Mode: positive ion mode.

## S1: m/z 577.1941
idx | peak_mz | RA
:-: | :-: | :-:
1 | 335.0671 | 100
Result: No annotation. Energy setting: 10.

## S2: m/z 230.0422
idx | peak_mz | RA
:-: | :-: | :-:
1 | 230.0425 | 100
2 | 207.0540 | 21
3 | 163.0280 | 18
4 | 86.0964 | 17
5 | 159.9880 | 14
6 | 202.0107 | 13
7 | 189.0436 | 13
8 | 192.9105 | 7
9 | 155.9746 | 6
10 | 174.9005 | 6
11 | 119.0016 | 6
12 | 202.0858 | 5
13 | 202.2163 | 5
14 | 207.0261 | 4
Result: Composition C10H9NNaO4+; not identified further. This ion alone may not settle the call. Energy setting: 20.

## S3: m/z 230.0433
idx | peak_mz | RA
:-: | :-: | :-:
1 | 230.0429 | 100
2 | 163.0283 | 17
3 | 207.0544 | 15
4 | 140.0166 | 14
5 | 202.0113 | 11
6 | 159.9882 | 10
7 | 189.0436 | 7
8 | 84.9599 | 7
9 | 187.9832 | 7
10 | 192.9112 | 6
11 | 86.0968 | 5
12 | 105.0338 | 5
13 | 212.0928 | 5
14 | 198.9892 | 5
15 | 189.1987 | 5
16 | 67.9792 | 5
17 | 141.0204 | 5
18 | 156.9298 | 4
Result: Best ion formula, uncertain: C10H9NNaO4+. This ion alone may not settle the call. Energy setting: 20.

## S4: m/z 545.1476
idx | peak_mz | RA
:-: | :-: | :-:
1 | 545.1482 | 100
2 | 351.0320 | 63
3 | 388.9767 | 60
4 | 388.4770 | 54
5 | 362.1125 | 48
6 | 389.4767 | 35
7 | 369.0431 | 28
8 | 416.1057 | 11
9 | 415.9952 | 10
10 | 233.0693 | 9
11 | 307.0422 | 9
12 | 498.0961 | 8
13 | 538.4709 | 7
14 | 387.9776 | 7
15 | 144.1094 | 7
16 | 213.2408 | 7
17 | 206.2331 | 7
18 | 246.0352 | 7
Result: Losses from the precursor: C5H7NO3 to 416.1057. Energy setting: 20.

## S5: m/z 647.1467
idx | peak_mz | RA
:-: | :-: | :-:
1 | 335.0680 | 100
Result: [2M+Na]+ of C13H16N2O5S; best candidate, uncertain: Acetaminophen mercapturate, CC(=O)Nc1ccc(O)c(SCC(NC(C)=O)C(=O)O)c1. Class: Carboxylic acids and derivatives. This ion alone may not settle the call. (p = 0.65). Energy setting: 20.

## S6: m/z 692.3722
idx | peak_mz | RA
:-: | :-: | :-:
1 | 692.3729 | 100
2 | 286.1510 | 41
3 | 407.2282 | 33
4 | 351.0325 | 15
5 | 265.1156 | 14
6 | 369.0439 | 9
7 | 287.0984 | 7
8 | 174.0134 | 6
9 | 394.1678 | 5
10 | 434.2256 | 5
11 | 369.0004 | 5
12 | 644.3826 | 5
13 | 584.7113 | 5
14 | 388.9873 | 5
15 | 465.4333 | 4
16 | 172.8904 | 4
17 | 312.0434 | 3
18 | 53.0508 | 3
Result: Ion C31H50N9O9+, likely [M+H]+ of C31H49N9O9; structure open. This scan alone may not settle the call. (p = 0.75). Energy setting: 20.
Peaks: 287.0984 C10H15N4O6+; 351.0325 C11H7N6O8+; 369.0439 C11H9N6O9+; 394.1678 C12H24N7O8+; 407.2282 C19H35O9+; 692.3729 C31H50N9O9+ (precursor)

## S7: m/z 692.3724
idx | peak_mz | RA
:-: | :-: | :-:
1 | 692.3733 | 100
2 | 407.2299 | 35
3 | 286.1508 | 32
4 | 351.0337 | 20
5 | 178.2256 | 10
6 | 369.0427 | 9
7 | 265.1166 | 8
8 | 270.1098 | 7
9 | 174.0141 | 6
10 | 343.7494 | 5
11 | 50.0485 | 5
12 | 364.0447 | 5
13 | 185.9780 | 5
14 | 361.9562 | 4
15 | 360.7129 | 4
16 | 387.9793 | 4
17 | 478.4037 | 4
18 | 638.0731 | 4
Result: Ion C31H50N9O9+, likely [M+H]+ of C31H49N9O9; structure open. This scan alone may not settle the call. (p = 0.86). Energy setting: 20.
Peaks: 174.0141 C4H4N3O5+; 185.9780 C4N3O6+; 265.1166 C9H13N8O2+; 351.0337 C13H9N3O9+•; 369.0427 C11H9N6O9+; 692.3733 C31H50N9O9+ (precursor)

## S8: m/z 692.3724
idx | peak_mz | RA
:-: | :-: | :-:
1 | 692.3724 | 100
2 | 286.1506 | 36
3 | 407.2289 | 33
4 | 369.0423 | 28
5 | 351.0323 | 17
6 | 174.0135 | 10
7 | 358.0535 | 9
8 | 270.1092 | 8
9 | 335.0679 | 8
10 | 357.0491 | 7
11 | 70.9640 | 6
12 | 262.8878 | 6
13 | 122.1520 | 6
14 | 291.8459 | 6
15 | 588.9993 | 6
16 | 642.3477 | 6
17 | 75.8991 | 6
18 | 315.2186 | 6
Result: Ion C31H50N9O9+, likely [M+H]+ of C31H49N9O9; structure open. This scan alone may not settle the call. (p = 0.86). Energy setting: 20.
Peaks: 270.1092 C11H16N3O5+; 315.2186 C18H27N4O+; 351.0323 C11H7N6O8+; 358.0535 C13H8N7O6+; 692.3724 C31H50N9O9+ (precursor)

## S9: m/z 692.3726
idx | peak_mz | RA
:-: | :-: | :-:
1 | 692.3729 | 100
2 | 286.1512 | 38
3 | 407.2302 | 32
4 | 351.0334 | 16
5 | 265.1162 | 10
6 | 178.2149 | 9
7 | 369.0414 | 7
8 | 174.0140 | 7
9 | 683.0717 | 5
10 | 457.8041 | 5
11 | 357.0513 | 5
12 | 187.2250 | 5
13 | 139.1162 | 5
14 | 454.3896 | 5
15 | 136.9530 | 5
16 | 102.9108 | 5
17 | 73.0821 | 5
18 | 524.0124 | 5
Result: Ion C31H50N9O9+, likely [M+H]+ of C31H49N9O9; structure open. This scan alone may not settle the call. (p = 0.87). Energy setting: 20.
Peaks: 174.0140 C4H4N3O5+; 265.1162 C9H13N8O2+; 286.1512 C11H20N5O4+; 351.0334 C11H7N6O8+; 692.3729 C31H50N9O9+ (precursor)

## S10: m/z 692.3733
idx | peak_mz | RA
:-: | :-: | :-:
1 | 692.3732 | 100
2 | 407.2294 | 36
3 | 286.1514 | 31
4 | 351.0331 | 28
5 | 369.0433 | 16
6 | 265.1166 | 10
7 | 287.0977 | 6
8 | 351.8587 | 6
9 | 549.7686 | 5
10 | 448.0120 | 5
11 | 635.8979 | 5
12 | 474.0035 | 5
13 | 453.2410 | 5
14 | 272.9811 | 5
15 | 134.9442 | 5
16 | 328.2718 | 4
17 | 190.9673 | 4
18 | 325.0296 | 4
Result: Ion C31H50N9O9+, likely [M+H]+ of C31H49N9O9; structure open. This scan alone may not settle the call. (p = 0.87). Energy setting: 20.
Peaks: 265.1166 C9H13N8O2+; 286.1514 C11H20N5O4+; 287.0977 C8H13N7O5+•; 328.2718 C16H34N5O2+; 351.0331 C11H7N6O8+; 369.0433 C11H9N6O9+; 453.2410 C15H33N8O8+; 692.3732 C31H50N9O9+ (precursor)

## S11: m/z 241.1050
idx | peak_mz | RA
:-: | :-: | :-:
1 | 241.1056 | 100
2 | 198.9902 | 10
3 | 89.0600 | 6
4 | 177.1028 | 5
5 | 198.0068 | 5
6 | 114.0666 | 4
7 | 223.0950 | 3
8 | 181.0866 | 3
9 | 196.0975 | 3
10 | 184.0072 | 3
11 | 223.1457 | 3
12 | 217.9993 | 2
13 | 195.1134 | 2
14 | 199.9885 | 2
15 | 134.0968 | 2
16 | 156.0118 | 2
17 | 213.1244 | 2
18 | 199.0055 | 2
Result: Losses from the precursor: H2O to 223.0950. Low-mass fragments fit 134.0968 C9H12N+, 114.0666 C4H8N3O+, 89.0600 C4H9O2+. Energy setting: 25.

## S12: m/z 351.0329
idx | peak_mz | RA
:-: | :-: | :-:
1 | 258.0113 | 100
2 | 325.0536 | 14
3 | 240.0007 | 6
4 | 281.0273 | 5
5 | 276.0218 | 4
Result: Not annotated. Energy setting: 25.

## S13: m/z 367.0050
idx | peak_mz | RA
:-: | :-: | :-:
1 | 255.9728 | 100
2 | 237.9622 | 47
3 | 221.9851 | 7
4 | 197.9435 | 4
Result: Likely inorganic or metal-containing ion. (p = 0.80). Energy setting: 40.

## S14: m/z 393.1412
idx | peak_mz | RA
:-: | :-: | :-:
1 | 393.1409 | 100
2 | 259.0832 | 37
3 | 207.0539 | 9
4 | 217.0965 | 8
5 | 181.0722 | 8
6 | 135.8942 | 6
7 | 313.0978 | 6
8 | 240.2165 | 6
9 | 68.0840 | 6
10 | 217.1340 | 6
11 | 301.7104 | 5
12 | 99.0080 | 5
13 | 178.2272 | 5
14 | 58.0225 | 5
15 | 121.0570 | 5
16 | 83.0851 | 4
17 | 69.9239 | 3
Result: Ion C17H21N4O7+, likely [M+H]+ of C17H20N4O7; structure open. This scan alone may not settle the call. (p = 0.74). Energy setting: 25.
Peaks: 83.0851 C6H11+; 99.0080 C4H3O3+; 181.0722 C7H9N4O2+; 207.0539 C10H9NO4+•; 217.1340 C13H17N2O+ loss of C4H4N2O6; 259.0832 C12H11N4O3+ loss of C5H10O4; 393.1409 C17H21N4O7+ (precursor)

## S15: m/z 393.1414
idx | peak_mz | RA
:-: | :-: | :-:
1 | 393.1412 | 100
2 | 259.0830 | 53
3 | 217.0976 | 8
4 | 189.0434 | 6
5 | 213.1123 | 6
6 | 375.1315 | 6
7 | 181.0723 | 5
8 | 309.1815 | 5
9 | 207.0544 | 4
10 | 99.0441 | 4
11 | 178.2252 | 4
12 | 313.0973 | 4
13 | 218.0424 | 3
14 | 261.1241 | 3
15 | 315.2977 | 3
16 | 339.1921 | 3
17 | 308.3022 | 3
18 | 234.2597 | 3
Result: Best ion formula, uncertain: C17H21N4O7+. Class: Pteridines and derivatives. (p = 0.57). Energy setting: 25.
Peaks: 99.0441 C5H7O2+; 181.0723 C7H9N4O2+; 213.1123 C11H17O4+ loss of C6H4N4O3; 217.0976 C12H13N2O2+ loss of C5H8N2O5; 259.0830 C12H11N4O3+ loss of C5H10O4; 261.1241 C14H17N2O3+ loss of C3H4N2O4; 375.1315 C17H19N4O6+ loss of H2O; 393.1412 C17H21N4O7+ (precursor)
Candidates for C17H20N4O7 [M+H]+, with the chance of each: 0.20 Cc1cc2nc3c(=O)[nH]c(=O)nc-3n(CC(O)C(O)C(O)CO)c2cc1CO; 0.14 Riboflavol, Cc1cc2nc3c(=O)n(O)c(=O)nc-3n(CC(O)C(O)C(O)CO)c2cc1C; 0.07 COc1cc2c(cc1C)nc1c(=O)[nH]c(=O)nc-1n2CC(O)C(O)C(O)CO; 0.04 Cc1cc2c(cc1C)[n+]([O-])c1c(=O)[nH]c(=O)nc-1n2CC(O)C(O)C(O)CO; 0.55 not listed

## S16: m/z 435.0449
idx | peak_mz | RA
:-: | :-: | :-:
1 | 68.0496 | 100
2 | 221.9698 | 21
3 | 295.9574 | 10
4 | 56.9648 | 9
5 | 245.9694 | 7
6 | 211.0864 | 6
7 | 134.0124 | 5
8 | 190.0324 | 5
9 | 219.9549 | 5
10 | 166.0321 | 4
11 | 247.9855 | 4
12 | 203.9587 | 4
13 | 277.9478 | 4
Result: Best ion formula, uncertain: C19H17Cl2N4O2S+. (p = 0.56). Energy setting: 80.
Peaks: 68.0496 C4H6N+; 134.0124 C3H5ClN3O+; 166.0321 C8H8NOS+; 190.0324 C10H8NOS+; 211.0864 C13H11N2O+

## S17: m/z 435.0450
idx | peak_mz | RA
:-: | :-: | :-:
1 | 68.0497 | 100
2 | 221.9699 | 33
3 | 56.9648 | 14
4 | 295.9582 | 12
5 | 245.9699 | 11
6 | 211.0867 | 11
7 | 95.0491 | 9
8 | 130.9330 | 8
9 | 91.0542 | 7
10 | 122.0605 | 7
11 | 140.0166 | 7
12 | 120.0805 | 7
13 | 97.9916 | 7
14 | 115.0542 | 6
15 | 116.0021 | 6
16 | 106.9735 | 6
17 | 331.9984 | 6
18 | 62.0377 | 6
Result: Best ion formula, uncertain: C19H17Cl2N4O2S+. (p = 0.56). Energy setting: 80.
Peaks: 68.0497 C4H6N+; 91.0542 C7H7+; 95.0491 C6H7O+; 115.0542 C9H7+; 116.0021 C3H3ClN3+; 120.0805 C8H10N+; 122.0605 C7H8NO+; 140.0166 C6H6NOS+; 211.0867 C13H11N2O+; 295.9582 C12H6Cl2N2OS+•; 331.9984 C15H8Cl2N3O2+ loss of C4H9NS

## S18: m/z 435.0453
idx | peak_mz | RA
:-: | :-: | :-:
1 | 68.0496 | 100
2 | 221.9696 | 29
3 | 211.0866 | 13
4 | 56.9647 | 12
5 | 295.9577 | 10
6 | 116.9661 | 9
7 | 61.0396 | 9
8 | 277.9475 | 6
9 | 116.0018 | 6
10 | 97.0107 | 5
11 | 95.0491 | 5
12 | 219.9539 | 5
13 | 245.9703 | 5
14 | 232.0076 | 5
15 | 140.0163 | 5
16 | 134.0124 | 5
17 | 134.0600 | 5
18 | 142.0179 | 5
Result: Best ion formula, uncertain: C19H17Cl2N4O2S+. (p = 0.56). Energy setting: 80.
Peaks: 68.0496 C4H6N+; 95.0491 C6H7O+; 97.0107 C5H5S+; 116.0018 C3H3ClN3+; 134.0124 C3H5ClN3O+; 134.0600 C8H8NO+; 140.0163 C6H6NOS+; 211.0866 C13H11N2O+

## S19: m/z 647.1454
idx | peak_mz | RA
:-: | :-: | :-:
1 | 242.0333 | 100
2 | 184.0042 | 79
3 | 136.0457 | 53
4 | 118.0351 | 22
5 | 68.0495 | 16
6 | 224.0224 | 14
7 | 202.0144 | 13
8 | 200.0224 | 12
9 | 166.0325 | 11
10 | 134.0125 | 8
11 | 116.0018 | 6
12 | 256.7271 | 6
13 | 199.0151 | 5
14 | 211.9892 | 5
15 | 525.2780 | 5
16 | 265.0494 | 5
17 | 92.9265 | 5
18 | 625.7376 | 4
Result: [2M+Na]+ of C13H16N2O5S; best candidate, uncertain: Acetaminophen mercapturate, CC(=O)Nc1ccc(O)c(SCC(NC(C)=O)C(=O)O)c1. Class: Carboxylic acids and derivatives. This ion alone may not settle the call. (p = 0.65). Energy setting: 80.
Peaks: 68.0495 C4H6N+; 166.0325 C8H8NOS+

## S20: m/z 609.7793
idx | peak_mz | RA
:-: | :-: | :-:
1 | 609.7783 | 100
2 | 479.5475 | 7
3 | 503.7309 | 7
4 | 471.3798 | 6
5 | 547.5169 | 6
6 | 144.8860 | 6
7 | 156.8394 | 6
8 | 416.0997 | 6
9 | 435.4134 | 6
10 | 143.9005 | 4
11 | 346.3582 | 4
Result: Likely inorganic or metal-containing ion. (p = 0.65). Energy setting: 10.

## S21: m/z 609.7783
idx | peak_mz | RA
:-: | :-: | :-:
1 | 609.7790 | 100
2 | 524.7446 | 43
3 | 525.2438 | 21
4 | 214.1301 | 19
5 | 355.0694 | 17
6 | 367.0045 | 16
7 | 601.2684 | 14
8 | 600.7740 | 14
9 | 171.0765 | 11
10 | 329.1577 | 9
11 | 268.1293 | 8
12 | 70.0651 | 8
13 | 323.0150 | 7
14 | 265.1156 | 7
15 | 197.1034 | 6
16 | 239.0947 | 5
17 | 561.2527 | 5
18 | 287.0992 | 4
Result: Low-mass fragments fit 171.0765 C7H11N2O3+, 70.0651 C4H8N+. Energy setting: 20.

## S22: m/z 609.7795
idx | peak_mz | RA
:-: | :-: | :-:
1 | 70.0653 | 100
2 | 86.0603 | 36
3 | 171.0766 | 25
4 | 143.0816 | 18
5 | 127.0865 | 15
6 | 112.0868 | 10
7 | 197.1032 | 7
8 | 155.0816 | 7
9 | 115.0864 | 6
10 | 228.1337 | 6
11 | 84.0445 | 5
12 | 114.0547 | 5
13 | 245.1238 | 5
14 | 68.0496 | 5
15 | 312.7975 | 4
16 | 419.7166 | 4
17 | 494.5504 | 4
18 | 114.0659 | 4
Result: Low-mass fragments fit 171.0766 C7H11N2O3+, 155.0816 C7H11N2O2+, 143.0816 C6H11N2O2+, 127.0865 C6H11N2O+, 115.0864 C5H11N2O+, 112.0868 C5H10N3+, 86.0603 C4H8NO+, 84.0445 C4H6NO+, 70.0653 C4H8N+. Energy setting: 50.

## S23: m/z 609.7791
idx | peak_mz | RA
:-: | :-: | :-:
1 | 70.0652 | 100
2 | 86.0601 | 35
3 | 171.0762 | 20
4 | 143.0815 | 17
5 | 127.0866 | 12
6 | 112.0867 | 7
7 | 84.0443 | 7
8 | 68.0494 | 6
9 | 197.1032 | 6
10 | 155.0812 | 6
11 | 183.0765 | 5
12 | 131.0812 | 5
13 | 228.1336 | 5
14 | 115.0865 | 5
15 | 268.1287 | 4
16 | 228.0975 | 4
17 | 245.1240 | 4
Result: Low-mass fragments fit 171.0762 C7H11N2O3+, 143.0815 C6H11N2O2+, 127.0866 C6H11N2O+, 112.0867 C5H10N3+, 86.0601 C4H8NO+, 84.0443 C4H6NO+, 70.0652 C4H8N+, 68.0494 C4H6N+. Energy setting: 60.

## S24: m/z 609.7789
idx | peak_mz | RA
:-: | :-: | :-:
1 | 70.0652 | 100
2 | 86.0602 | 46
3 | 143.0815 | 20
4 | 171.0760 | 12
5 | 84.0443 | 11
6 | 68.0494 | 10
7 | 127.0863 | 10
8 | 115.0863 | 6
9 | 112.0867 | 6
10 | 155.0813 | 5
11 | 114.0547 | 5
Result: Low-mass fragments fit 143.0815 C6H11N2O2+, 115.0863 C5H11N2O+, 112.0867 C5H10N3+, 86.0602 C4H8NO+, 84.0443 C4H6NO+, 70.0652 C4H8N+, 68.0494 C4H6N+. Energy setting: 80.

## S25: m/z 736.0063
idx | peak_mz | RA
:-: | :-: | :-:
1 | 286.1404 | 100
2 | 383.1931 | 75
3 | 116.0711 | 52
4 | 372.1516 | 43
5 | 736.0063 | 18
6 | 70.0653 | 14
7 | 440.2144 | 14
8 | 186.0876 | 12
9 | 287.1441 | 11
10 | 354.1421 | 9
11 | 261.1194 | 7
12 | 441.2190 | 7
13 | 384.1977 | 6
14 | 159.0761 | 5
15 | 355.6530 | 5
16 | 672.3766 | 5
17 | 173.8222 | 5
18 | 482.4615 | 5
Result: Low-mass fragments fit 116.0711 C5H10NO2+, 70.0653 C4H8N+. Energy setting: 15.

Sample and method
Study organism: Homo sapiens
Dataset: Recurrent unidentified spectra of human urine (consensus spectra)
